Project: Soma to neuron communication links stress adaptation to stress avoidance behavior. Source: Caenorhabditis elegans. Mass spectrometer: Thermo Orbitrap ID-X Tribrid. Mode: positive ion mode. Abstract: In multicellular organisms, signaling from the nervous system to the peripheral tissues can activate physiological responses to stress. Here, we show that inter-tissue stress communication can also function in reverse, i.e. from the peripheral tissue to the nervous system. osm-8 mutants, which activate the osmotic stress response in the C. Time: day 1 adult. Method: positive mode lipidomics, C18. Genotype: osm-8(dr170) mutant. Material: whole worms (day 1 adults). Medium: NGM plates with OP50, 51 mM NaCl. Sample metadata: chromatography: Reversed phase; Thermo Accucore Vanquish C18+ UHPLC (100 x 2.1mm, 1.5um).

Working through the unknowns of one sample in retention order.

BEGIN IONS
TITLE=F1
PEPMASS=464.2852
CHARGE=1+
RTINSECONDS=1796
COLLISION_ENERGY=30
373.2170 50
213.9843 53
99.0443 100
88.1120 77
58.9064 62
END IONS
Best ion formula, uncertain: C22H42NO9+. This ion alone may not settle the call. Estimated probability 0.69.
Fragment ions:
- m/z 88.1120 C5H14N+
- m/z 99.0443 C5H7O2+

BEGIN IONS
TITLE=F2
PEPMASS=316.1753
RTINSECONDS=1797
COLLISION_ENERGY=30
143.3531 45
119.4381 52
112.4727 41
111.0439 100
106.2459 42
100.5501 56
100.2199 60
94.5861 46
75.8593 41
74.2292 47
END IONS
Ion formula C15H26NO6+; adduct and structure open. A better scan would help confirm this. Much of the strong signal is not assigned to this ion. The spectrum may be mixed.

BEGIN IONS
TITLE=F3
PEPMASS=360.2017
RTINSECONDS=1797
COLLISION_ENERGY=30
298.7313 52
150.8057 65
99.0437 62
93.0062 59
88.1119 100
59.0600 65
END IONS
Best ion formula, uncertain: C17H30NO7+. A better scan would help confirm this. Estimated probability 0.83. The spectrum may be mixed.
Fragment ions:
- m/z 88.1119 C5H14N+
- m/z 99.0437 C5H7O2+

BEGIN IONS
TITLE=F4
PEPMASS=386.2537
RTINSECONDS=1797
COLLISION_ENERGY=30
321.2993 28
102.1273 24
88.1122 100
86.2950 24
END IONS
Best ion formula, uncertain: C20H36NO6+. A better scan would help confirm this. Estimated probability 0.88. The spectrum may be mixed.
Fragment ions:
- m/z 88.1122 C5H14N+
- m/z 102.1273 C6H16N+

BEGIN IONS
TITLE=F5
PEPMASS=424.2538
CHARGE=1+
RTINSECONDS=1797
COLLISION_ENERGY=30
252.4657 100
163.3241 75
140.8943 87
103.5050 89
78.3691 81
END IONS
Best ion formula, uncertain: C19H38NO9+. This ion alone may not settle the call. Much of the strong signal is not assigned to this ion.

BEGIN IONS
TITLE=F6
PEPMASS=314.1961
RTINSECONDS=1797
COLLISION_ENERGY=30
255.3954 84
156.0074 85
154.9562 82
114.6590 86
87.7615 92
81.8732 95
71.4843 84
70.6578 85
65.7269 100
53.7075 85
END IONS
Best ion formula, uncertain: C16H28NO5+. This ion alone may not settle the call. Much of the strong signal is not assigned to this ion.

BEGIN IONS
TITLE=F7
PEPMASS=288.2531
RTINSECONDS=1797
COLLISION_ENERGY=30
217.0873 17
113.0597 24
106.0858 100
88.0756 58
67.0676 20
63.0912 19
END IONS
Tentatively Lauryl diethanolamide, CCCCCCCCCCCC(=O)N(CCO)CCO or a related isomer (C16H33NO3, [M+H]+). Estimated probability 0.56. The spectrum may be mixed.
Possible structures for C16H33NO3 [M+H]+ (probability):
- Lauryl diethanolamide, CCCCCCCCCCCC(=O)N(CCO)CCO (56%)
- something else (44%)
Fragment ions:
- m/z 88.0756 C4H10NO+
- m/z 106.0858 C4H12NO2+
- m/z 113.0597 C6H9O2+

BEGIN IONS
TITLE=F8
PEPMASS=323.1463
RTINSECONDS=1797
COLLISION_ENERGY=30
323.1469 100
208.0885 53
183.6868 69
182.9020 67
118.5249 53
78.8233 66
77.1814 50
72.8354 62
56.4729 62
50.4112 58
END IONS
Best ion formula, uncertain: C15H24NaO6+. This ion alone may not settle the call. Much of the strong signal is not assigned to this ion. The spectrum may be mixed.

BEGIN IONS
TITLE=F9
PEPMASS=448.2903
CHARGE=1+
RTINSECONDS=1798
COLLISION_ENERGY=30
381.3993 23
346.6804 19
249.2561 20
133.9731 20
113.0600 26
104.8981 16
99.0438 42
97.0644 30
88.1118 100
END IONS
Best ion formula, uncertain: C22H42NO8+. Estimated probability 0.51.
Fragment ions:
- m/z 88.1118 C5H14N+
- m/z 97.0644 C6H9O+
- m/z 99.0438 C5H7O2+
- m/z 113.0600 C6H9O2+

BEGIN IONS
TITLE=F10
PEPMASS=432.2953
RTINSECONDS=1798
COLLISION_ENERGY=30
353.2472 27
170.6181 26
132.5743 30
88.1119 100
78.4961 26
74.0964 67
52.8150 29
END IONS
Best ion formula, uncertain: C22H42NO7+. A better scan would help confirm this. Estimated probability 0.89. The spectrum may be mixed.
Fragment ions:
- m/z 74.0964 C4H12N+
- m/z 88.1119 C5H14N+

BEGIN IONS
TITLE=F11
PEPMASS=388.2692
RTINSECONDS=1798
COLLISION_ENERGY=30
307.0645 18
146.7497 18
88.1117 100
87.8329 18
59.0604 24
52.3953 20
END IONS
Ion formula C20H38NO6+; adduct and structure open. A better scan would help confirm this. Estimated probability 0.91. The spectrum may be mixed.
Fragment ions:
- m/z 88.1117 C5H14N+

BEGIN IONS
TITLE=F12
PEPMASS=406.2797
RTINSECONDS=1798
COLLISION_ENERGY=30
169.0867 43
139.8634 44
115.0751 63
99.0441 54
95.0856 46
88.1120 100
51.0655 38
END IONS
Best ion formula, uncertain: C20H40NO7+. A better scan would help confirm this. Estimated probability 0.80. The spectrum may be mixed.
Fragment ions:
- m/z 88.1120 C5H14N+
- m/z 95.0856 C7H11+
- m/z 99.0441 C5H7O2+
- m/z 115.0751 C6H11O2+

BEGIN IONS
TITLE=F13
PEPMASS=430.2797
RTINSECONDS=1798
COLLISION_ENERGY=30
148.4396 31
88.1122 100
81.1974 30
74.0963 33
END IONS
Best ion formula, uncertain: C22H40NO7+. This ion alone may not settle the call. Estimated probability 0.87. The spectrum may be mixed.
Fragment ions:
- m/z 74.0963 C4H12N+
- m/z 88.1122 C5H14N+

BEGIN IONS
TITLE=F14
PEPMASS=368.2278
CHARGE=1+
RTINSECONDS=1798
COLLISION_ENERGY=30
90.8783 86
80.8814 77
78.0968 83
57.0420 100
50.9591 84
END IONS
Best ion formula, uncertain: C16H34NO8+. This ion alone may not settle the call. Much of the strong signal is not assigned to this ion.

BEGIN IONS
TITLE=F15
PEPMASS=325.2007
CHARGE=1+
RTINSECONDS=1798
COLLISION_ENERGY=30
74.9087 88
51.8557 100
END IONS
Ion formula C18H29O5+; adduct and structure open. A better scan would help confirm this. Much of the strong signal is not assigned to this ion. The spectrum may be mixed.

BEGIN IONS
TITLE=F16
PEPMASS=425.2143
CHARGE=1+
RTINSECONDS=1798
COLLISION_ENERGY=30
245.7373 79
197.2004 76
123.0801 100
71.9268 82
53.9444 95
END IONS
Best ion formula, uncertain: C20H34NaO8+. This ion alone may not settle the call. Much of the strong signal is not assigned to this ion.

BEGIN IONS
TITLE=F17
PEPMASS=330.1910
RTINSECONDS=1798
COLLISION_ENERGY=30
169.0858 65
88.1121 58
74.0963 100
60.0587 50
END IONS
Best ion formula, uncertain: C16H28NO6+. Estimated probability 0.88. The spectrum may be mixed.
Fragment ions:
- m/z 74.0963 C4H12N+
- m/z 88.1121 C5H14N+
- m/z 169.0858 C9H13O3+

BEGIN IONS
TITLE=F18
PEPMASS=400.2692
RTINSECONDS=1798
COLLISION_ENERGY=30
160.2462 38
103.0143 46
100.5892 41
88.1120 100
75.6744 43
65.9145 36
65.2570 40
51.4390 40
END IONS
Best ion formula, uncertain: C21H38NO6+. A better scan would help confirm this. Much of the strong signal is not assigned to this ion. The spectrum may be mixed.

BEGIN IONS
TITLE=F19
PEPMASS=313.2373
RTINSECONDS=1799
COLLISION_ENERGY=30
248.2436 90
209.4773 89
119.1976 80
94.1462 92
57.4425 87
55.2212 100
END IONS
Best ion formula, uncertain: C18H33O4+. A better scan would help confirm this. Much of the strong signal is not assigned to this ion. The spectrum may be mixed.

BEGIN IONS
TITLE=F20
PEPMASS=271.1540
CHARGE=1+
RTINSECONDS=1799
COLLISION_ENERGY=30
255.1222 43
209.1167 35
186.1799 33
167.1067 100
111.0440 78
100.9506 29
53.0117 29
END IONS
Best ion formula, uncertain: C14H23O5+. A better scan would help confirm this. Estimated probability 0.88. The spectrum may be mixed.
Fragment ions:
- m/z 111.0440 C6H7O2+
- m/z 167.1067 C10H15O2+
- m/z 209.1167 C12H17O3+ (C2H6O2 lost)
- m/z 255.1222 C13H19O5+ (CH4 lost)

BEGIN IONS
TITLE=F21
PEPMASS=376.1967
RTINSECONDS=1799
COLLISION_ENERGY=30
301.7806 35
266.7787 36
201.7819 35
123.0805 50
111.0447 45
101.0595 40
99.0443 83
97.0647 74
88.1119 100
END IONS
Best ion formula, uncertain: C17H30NO8+. A better scan would help confirm this. Estimated probability 0.84. The spectrum may be mixed.
Fragment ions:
- m/z 97.0647 C6H9O+
- m/z 99.0443 C5H7O2+
- m/z 101.0595 C5H9O2+
- m/z 111.0447 C6H7O2+
- m/z 123.0805 C8H11O+

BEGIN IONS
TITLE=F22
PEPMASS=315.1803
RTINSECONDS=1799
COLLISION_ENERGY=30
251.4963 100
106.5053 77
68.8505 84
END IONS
Best ion formula, uncertain: C16H27O6+. This ion alone may not settle the call. Much of the strong signal is not assigned to this ion. The spectrum may be mixed.
